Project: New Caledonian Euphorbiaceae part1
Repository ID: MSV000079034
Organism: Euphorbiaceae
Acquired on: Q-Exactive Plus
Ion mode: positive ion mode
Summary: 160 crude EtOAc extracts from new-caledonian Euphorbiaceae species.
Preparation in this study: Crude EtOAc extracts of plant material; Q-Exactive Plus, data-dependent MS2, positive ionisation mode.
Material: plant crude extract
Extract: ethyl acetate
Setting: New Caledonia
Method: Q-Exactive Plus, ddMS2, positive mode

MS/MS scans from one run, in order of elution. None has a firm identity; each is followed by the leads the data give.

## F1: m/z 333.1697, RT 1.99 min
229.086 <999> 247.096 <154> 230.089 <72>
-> No confident match or formula.

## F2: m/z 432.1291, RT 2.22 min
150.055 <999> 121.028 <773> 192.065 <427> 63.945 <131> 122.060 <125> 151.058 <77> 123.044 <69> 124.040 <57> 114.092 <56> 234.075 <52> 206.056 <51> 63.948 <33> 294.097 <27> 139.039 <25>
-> By mass alone: 124.040 C6H6NO2+, 123.044 C7H7O2+, 122.060 C7H8NO+, 114.092 C6H12NO+.

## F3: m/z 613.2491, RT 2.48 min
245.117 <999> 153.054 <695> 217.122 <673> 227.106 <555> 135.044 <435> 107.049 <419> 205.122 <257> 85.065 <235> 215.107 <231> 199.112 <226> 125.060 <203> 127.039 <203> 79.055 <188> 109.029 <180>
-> By mass alone: 153.054 C8H9O3+, 127.039 C6H7O3+, 125.060 C7H9O2+, 109.029 C6H5O2+, 107.049 C7H7O+, 85.065 C5H9O+, 79.055 C6H7+.

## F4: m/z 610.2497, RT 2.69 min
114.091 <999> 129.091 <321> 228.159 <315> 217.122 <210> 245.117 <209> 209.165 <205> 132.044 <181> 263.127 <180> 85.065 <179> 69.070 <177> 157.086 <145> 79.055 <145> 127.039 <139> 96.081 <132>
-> By mass alone: 129.091 C7H13O2+, 127.039 C6H7O3+, 114.091 C6H12NO+, 96.081 C6H10N+, 85.065 C5H9O+, 79.055 C6H7+, 69.070 C5H9+.

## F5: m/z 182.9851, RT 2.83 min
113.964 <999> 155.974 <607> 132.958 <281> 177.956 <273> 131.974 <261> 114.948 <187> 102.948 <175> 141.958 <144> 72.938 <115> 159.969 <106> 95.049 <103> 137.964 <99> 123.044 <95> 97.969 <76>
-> Reads as inorganic or metal-containing ion.

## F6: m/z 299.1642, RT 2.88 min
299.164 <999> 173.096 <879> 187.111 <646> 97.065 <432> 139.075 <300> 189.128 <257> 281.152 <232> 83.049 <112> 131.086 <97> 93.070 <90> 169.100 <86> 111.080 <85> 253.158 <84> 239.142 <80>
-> By mass alone: 131.086 C10H11+, 111.080 C7H11O+, 97.065 C6H9O+, 93.070 C7H9+, 83.049 C5H7O+.

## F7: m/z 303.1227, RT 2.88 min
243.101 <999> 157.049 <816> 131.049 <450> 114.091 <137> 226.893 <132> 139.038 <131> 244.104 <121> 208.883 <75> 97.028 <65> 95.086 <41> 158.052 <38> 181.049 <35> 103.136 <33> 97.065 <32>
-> By mass alone: 114.091 C6H12NO+, 97.028 C5H5O2+.

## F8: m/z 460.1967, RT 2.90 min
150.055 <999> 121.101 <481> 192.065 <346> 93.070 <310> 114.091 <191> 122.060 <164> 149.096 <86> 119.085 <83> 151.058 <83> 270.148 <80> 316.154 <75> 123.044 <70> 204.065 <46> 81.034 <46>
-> By mass alone: 123.044 C7H7O2+, 122.060 C7H8NO+, 119.085 C9H11+, 114.091 C6H12NO+, 93.070 C7H9+.

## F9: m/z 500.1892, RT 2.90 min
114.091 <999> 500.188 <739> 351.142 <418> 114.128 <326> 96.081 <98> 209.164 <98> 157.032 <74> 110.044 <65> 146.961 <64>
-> By mass alone: 114.128 C7H16N+, 114.091 C6H12NO+, 96.081 C6H10N+.

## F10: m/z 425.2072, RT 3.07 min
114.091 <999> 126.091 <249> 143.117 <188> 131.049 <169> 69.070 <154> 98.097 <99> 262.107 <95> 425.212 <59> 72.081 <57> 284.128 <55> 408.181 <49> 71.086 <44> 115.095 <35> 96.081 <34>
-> By mass alone: 114.091 C6H12NO+, 98.097 C6H12N+, 72.081 C4H10N+, 69.070 C5H9+.

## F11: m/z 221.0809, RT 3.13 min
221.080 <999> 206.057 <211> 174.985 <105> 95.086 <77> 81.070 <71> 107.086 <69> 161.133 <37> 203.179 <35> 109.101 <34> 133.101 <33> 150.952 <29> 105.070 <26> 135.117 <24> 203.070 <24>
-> By mass alone: 107.086 C8H11+, 105.070 C8H9+, 95.086 C7H11+, 81.070 C6H9+.

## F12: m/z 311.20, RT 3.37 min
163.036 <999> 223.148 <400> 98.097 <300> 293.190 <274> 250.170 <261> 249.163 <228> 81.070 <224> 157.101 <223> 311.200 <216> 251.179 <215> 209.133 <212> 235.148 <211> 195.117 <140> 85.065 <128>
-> By mass alone: 157.101 C12H13+, 98.097 C6H12N+, 85.065 C5H9O+, 81.070 C6H9+.

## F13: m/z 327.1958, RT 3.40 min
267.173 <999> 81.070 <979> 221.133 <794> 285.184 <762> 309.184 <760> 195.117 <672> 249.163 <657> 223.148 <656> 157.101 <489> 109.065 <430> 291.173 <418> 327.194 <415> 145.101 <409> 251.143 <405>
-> By mass alone: 157.101 C12H13+, 145.101 C11H13+, 109.065 C7H9O+, 81.070 C6H9+.

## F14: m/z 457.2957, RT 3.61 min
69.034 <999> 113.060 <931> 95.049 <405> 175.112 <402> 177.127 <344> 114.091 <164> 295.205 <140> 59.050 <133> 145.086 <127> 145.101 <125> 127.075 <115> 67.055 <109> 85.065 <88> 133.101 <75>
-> By mass alone: 145.101 C11H13+, 127.075 C7H11O2+, 114.091 C6H12NO+, 113.060 C6H9O2+, 95.049 C6H7O+, 85.065 C5H9O+, 69.034 C4H5O+, 67.055 C5H7+, 59.050 C3H7O+.

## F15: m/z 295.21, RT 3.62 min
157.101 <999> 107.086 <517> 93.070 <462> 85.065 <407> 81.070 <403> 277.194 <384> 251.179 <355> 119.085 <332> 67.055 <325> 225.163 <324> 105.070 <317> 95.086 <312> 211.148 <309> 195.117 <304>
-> By mass alone: 119.085 C9H11+, 107.086 C8H11+, 105.070 C8H9+, 95.086 C7H11+, 93.070 C7H9+, 85.065 C5H9O+, 81.070 C6H9+, 67.055 C5H7+.

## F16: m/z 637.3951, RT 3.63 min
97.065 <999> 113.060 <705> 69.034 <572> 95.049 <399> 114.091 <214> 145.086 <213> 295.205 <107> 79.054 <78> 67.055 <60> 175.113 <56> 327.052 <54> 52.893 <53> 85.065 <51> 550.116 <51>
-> By mass alone: 114.091 C6H12NO+, 113.060 C6H9O2+, 97.065 C6H9O+, 95.049 C6H7O+, 85.065 C5H9O+, 79.054 C6H7+, 69.034 C4H5O+, 67.055 C5H7+.

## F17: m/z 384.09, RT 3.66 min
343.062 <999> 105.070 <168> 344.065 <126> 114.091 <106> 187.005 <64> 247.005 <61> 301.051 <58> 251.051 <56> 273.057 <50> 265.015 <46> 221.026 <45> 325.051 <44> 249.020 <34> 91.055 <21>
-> By mass alone: 114.091 C6H12NO+, 105.070 C8H9+.

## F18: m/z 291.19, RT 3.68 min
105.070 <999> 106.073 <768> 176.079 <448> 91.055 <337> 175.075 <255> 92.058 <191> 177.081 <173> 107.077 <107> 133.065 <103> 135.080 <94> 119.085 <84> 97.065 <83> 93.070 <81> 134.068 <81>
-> By mass alone: 119.085 C9H11+, 105.070 C8H9+, 97.065 C6H9O+, 93.070 C7H9+, 91.055 C7H7+.

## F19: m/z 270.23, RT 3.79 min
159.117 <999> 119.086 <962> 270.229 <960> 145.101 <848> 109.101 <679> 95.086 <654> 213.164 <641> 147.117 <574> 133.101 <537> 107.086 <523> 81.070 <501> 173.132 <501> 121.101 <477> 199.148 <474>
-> Not annotated.

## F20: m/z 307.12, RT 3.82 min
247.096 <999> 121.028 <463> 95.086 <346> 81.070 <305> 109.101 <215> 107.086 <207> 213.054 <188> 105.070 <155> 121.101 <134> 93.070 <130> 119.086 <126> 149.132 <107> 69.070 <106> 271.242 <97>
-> By mass alone: 149.132 C11H17+, 119.086 C9H11+, 109.101 C8H13+, 107.086 C8H11+, 105.070 C8H9+, 95.086 C7H11+, 93.070 C7H9+, 81.070 C6H9+, 69.070 C5H9+.

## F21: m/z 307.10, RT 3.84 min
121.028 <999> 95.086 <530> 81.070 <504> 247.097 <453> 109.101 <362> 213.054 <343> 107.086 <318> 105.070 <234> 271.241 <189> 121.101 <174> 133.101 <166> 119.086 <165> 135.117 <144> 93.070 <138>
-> By mass alone: 119.086 C9H11+, 109.101 C8H13+, 107.086 C8H11+, 105.070 C8H9+, 95.086 C7H11+, 93.070 C7H9+, 81.070 C6H9+.

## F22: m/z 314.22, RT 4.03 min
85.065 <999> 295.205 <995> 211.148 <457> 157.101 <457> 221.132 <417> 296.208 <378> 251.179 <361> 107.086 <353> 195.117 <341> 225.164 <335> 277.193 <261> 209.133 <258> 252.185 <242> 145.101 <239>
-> The ion is C21H29O2+. What was isolated is the M+1 isotope of that ion.

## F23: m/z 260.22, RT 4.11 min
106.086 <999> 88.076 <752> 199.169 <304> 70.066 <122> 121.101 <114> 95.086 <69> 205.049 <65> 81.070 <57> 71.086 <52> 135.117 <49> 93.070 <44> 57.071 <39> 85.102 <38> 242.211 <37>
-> Unknown.

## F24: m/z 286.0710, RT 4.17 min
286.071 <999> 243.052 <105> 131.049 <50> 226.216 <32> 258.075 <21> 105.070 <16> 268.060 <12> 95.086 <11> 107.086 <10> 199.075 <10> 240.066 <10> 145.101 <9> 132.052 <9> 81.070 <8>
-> By mass alone: 105.070 C8H9+, 81.070 C6H9+.

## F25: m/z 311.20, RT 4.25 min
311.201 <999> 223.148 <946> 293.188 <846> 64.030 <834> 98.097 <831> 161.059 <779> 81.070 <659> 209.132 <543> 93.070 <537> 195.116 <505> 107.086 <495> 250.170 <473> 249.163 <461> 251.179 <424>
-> By mass alone: 107.086 C8H11+, 98.097 C6H12N+, 93.070 C7H9+, 81.070 C6H9+.

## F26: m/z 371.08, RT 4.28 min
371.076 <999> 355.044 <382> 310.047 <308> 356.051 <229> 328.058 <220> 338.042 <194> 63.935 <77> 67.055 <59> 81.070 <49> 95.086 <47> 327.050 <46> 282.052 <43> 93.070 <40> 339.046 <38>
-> By mass alone: 95.086 C7H11+, 93.070 C7H9+, 81.070 C6H9+, 67.055 C5H7+.

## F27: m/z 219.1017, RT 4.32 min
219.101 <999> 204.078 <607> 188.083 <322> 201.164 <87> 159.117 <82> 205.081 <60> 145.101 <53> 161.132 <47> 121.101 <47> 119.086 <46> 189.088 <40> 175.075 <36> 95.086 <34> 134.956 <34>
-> By mass alone: 159.117 C12H15+, 145.101 C11H13+, 119.086 C9H11+, 95.086 C7H11+.

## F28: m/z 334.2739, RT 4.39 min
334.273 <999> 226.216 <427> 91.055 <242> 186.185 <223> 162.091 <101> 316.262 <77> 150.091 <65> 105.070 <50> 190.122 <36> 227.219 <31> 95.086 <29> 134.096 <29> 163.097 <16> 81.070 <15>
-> By mass alone: 150.091 C9H12NO+, 134.096 C9H12N+, 105.070 C8H9+, 95.086 C7H11+, 91.055 C7H7+.

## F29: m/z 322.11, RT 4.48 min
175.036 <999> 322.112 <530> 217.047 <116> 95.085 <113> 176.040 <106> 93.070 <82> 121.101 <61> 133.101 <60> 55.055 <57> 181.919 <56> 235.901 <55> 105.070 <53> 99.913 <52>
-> By mass alone: 105.070 C8H9+, 95.085 C7H11+, 93.070 C7H9+, 55.055 C4H7+.
